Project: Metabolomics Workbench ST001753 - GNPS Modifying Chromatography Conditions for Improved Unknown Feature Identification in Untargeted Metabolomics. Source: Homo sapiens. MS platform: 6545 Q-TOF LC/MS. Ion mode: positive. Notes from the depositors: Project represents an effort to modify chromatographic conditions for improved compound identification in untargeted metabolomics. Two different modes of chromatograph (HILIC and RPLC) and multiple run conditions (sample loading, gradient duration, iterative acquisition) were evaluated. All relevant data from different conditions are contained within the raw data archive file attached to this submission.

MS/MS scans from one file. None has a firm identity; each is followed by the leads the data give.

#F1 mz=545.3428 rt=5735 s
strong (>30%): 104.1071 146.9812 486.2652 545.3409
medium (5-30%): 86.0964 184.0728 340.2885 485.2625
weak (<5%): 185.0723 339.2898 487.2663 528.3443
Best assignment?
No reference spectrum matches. No confident formula. By mass alone: 104.1071 C5H14NO+, 86.0964 C5H12N+. Commonly read as 104.1071 (choline), though other structures fit.

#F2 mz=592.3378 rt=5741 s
strong (>30%): 104.1070 [C5H14NO+] 533.2629 [C27H43NaO7P+] 592.3361 [C30H52NNaO7P+ precursor]
medium (5-30%): 86.0968 [C5H12N+] 534.2649
weak (<5%): 146.9808
Identity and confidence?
Tentatively the lipid LPC 22:5 (C30H52NO7P, [M+Na]+). Confidence 0.57.

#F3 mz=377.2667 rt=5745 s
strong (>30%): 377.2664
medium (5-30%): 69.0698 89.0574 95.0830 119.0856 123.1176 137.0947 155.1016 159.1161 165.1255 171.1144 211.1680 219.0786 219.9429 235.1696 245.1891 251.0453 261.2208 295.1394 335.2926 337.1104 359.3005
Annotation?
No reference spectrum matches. No confident formula. By mass alone: 159.1161 C12H15+, 119.0856 C9H11+, 69.0698 C5H9+.
